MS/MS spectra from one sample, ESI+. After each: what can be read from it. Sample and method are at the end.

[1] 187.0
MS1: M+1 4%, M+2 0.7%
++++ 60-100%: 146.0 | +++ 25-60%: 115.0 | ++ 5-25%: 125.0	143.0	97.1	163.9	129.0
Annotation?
Likely inorganic or metal-containing ion. This scan alone may not settle the call. Confidence 0.78. Observed at 1.6 min. Collision energy 35.

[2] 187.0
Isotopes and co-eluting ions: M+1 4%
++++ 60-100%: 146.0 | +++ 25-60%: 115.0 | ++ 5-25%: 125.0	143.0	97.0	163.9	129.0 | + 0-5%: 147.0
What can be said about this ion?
Likely inorganic or metal-containing ion. This scan alone may not settle the call. Confidence 0.78. Observed at 1.7 min. Collision energy 35.

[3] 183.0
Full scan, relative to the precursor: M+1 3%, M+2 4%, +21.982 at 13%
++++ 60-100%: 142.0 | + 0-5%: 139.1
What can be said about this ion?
Likely inorganic or metal-containing ion. This scan alone may not settle the call. Confidence 0.78. Observed at 1.7 min. Collision energy 35.

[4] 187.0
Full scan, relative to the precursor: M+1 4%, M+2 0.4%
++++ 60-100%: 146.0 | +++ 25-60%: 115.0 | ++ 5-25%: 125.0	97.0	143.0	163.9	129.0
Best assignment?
Likely inorganic or metal-containing ion. This scan alone may not settle the call. Confidence 0.78. Observed at 1.7 min. Collision energy 35.

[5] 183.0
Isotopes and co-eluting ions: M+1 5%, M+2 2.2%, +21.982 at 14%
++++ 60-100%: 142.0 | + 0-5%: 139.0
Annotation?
Likely inorganic or metal-containing ion. This scan alone may not settle the call. Confidence 0.78. Observed at 1.7 min. Collision energy 35.

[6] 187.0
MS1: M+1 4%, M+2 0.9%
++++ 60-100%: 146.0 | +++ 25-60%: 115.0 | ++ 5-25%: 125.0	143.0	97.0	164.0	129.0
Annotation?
Likely inorganic or metal-containing ion. This scan alone may not settle the call. Confidence 0.78. Observed at 1.8 min. Collision energy 35.

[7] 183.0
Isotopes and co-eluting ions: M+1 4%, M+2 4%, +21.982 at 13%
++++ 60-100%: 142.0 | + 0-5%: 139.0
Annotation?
Likely inorganic or metal-containing ion. This scan alone may not settle the call. Confidence 0.78. Observed at 1.8 min. Collision energy 35.

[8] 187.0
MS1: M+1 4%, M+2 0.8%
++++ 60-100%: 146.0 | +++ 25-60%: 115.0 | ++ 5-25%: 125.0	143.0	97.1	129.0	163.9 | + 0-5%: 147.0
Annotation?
Likely inorganic or metal-containing ion. This scan alone may not settle the call. Confidence 0.78. Observed at 1.8 min. Collision energy 35.

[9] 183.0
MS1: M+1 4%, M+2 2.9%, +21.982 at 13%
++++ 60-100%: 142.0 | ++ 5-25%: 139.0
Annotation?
Likely inorganic or metal-containing ion. This scan alone may not settle the call. Confidence 0.78. Observed at 1.8 min. Collision energy 35.

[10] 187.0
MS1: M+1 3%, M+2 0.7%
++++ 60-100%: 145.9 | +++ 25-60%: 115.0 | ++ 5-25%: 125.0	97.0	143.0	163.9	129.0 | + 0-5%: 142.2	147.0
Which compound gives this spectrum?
Likely inorganic or metal-containing ion. This scan alone may not settle the call. Confidence 0.78. Observed at 1.8 min. Collision energy 35.

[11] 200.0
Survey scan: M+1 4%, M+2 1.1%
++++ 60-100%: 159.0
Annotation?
Likely inorganic or metal-containing ion. This scan alone may not settle the call. Confidence 0.78. Observed at 1.9 min. Collision energy 35.

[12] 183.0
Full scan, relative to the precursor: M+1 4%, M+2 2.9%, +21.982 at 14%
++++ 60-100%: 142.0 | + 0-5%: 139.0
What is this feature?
Likely inorganic or metal-containing ion. This scan alone may not settle the call. Confidence 0.78. Observed at 1.9 min. Collision energy 35.

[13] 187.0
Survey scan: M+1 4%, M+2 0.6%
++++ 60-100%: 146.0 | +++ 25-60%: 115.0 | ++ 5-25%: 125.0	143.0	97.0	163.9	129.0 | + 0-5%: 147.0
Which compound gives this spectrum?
Likely inorganic or metal-containing ion. This scan alone may not settle the call. Confidence 0.78. Observed at 1.9 min. Collision energy 35.

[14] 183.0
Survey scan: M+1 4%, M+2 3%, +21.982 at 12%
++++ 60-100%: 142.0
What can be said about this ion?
Likely inorganic or metal-containing ion. This scan alone may not settle the call. Confidence 0.78. Observed at 1.9 min. Collision energy 35.

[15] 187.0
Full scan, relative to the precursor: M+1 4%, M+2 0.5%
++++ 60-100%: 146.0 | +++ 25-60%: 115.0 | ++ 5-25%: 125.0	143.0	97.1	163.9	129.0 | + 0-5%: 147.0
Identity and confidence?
Likely inorganic or metal-containing ion. This scan alone may not settle the call. Confidence 0.78. Observed at 1.9 min. Collision energy 35.

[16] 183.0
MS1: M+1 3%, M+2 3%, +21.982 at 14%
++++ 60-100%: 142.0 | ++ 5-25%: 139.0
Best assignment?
Likely inorganic or metal-containing ion. Confidence 0.65. Observed at 1.9 min. Collision energy 35.

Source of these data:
Listed for the study as a whole: Physcomitrium patens, blank sample
MS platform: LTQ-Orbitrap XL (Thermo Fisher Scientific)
Sample metadata: tissue: gametophore; organism: Physcomitrium patens; strain: Gransden; treatment: control
Data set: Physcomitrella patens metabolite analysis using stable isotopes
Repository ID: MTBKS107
